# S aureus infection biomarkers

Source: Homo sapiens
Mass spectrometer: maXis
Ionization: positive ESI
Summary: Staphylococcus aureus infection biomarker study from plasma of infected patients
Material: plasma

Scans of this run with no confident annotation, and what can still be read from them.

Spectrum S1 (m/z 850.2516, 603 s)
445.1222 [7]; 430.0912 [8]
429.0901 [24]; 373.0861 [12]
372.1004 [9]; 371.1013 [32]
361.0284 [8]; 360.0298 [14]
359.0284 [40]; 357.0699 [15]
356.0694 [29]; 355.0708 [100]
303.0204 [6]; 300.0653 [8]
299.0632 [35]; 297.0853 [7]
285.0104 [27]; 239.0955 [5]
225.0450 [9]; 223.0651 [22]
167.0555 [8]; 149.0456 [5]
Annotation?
Reads as siloxane background ion. (p = 0.95)

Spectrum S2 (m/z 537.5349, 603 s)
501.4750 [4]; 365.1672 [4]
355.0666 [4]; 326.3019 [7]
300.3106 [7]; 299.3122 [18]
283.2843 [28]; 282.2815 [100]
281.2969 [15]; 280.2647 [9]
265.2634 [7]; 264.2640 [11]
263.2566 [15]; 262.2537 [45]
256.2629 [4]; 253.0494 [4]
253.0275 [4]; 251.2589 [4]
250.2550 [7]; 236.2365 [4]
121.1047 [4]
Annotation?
Ion formula C34H69N2O2+; adduct and structure open. A better scan would help confirm this.

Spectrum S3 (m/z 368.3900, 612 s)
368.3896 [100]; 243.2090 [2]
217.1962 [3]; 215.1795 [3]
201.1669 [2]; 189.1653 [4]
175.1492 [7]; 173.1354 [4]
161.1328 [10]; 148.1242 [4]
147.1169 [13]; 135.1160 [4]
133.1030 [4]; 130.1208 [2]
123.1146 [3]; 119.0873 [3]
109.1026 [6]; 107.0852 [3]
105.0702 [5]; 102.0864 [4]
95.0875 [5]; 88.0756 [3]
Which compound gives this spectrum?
Candidate ion formulas, none certain: C24H50NO+ (score 0.48, explains 46%). Low-mass fragments fit 161.1328 C12H17+, 147.1169 C11H15+, 107.0852 C8H11+, 105.0702 C8H9+, 88.0756 C4H10NO+.

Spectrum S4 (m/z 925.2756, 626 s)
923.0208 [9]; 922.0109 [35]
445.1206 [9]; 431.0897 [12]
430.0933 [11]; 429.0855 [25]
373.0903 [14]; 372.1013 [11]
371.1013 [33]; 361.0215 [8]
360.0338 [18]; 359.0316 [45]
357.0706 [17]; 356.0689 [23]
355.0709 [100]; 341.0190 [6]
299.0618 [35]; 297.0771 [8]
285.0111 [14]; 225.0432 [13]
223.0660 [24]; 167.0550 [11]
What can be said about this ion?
Reads as siloxane background ion. (p = 0.95)

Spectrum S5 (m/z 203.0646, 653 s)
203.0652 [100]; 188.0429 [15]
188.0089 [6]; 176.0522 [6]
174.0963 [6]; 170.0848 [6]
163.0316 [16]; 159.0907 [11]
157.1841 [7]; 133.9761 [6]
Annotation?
Ion formula probably C11H11N2S+. The call may need more than this one scan.

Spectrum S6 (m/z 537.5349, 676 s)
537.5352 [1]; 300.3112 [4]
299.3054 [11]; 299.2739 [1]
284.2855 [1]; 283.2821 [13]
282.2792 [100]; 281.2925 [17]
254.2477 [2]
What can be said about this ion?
Tentatively N-[2-(hexadecanoylamino)ethyl]hexadecanamide, CCCCCCCCCCCCCCCC(=O)NCCNC(=O)CCCCCCCCCCCCCCC or a related isomer (C34H68N2O2, [M+H]+). Likely class: Fatty Acyls. (p = 0.68).
Structure candidates for C34H68N2O2 [M+H]+, most likely first: N-[2-(hexadecanoylamino)ethyl]hexadecanamide, CCCCCCCCCCCCCCCC(=O)NCCNC(=O)CCCCCCCCCCCCCCC 68%; not listed 32%
Peaks: m/z 537.5352 C34H69N2O2+ (precursor); m/z 299.3054 C18H39N2O+; m/z 282.2792 C18H36NO+

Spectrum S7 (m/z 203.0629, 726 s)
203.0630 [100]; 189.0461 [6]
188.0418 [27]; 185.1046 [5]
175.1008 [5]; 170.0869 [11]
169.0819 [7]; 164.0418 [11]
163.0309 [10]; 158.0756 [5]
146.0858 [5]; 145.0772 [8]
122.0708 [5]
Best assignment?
Ion formula C11H11N2S+; adduct and structure open. A better scan would help confirm this.

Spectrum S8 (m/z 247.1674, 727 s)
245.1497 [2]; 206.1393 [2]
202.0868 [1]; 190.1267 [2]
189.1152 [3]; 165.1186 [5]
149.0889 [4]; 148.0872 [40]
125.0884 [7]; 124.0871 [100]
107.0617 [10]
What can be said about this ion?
Ion formula probably C12H19N6+. (p = 0.74).
Peaks: m/z 148.0872 C8H10N3+ loss of C4H9N3; m/z 124.0871 C6H10N3+ loss of C6H9N3

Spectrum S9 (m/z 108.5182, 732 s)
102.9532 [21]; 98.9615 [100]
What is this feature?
Reads as inorganic or metal-containing ion. A better scan would help confirm this. (p = 0.77)

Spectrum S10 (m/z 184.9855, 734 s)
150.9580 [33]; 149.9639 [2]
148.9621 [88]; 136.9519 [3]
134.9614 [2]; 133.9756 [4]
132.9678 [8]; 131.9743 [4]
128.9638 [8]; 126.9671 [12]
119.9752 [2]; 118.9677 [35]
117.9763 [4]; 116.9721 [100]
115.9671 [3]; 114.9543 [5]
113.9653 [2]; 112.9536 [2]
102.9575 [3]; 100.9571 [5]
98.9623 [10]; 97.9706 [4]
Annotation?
Reads as inorganic or metal-containing ion. (p = 0.80)

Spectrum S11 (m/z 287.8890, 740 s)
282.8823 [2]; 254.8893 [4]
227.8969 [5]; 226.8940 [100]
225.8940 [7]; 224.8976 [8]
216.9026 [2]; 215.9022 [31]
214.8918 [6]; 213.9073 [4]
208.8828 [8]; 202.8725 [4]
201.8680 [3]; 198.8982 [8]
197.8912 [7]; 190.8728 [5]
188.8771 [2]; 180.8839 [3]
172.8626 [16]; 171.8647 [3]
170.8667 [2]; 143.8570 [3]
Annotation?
Reads as inorganic or metal-containing ion. (p = 0.80)

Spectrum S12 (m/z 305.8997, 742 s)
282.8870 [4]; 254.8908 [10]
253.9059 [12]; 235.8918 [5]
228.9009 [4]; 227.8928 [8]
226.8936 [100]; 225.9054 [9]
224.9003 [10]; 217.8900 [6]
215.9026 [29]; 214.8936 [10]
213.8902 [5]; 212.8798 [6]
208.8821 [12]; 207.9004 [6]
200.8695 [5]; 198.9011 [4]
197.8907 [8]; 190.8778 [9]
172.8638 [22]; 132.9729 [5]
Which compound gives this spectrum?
Reads as inorganic or metal-containing ion. (p = 0.80)

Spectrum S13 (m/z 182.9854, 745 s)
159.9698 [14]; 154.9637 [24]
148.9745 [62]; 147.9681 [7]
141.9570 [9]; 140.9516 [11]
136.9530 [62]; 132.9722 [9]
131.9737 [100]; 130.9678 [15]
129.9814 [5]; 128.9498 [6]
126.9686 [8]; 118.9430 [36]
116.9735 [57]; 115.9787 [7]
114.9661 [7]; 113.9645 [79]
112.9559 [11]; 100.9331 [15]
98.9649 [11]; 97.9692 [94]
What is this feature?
Reads as inorganic or metal-containing ion. (p = 0.80)

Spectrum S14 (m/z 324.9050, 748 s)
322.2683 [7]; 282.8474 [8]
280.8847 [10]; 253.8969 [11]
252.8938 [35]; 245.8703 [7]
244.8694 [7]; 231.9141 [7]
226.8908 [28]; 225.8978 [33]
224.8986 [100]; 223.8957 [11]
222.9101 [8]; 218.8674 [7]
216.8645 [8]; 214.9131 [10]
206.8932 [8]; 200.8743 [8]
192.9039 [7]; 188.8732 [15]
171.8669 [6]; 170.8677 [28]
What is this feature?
Reads as inorganic or metal-containing ion. (p = 0.80)
